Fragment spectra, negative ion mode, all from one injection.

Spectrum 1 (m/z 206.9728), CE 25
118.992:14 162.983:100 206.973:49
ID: Reads as inorganic or metal-containing ion. This scan alone may not settle the call. (p = 0.78). RT 376 s.

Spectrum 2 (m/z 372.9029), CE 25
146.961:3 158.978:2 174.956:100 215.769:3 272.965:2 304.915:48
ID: Reads as inorganic or metal-containing ion. (p = 0.80). RT 376 s.

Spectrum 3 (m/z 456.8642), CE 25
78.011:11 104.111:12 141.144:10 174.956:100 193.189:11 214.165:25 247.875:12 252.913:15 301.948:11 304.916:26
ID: Reads as inorganic or metal-containing ion. (p = 0.80). RT 377 s.

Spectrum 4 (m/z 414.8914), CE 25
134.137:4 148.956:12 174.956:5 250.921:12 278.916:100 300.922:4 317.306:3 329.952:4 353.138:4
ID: Reads as inorganic or metal-containing ion. (p = 0.80). RT 377 s.

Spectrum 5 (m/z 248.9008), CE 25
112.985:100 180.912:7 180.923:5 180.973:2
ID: Reads as inorganic or metal-containing ion. (p = 0.80) The spectrum may be mixed. RT 377 s.

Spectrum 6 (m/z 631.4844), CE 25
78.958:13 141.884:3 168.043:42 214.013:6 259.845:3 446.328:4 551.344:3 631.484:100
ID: Ion C34H68N2O6P-, likely [M-H]- of C34H69N2O6P; structure open. (p = 0.72). RT 378 s.
Annotated peaks: m/z 168.043 C4H11NO4P- | m/z 631.484 C34H68N2O6P- precursor

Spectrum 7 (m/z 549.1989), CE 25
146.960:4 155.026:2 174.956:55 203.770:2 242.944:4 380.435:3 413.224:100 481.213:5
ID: Tentative formulas, best first: C22H38N4O6PS2- 0.22. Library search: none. RT 378 s.

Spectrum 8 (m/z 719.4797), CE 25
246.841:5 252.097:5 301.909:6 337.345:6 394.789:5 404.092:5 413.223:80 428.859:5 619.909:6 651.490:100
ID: Tentative formulas, best first: C40H68N2O7P- 0.37. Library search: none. RT 380 s.

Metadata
Organism or sample type: Homo sapiens
Mass spectrometer: ABI Sciex 6600 TripleTOF
Genotype: wild type
Material: Cultured cells
Strain: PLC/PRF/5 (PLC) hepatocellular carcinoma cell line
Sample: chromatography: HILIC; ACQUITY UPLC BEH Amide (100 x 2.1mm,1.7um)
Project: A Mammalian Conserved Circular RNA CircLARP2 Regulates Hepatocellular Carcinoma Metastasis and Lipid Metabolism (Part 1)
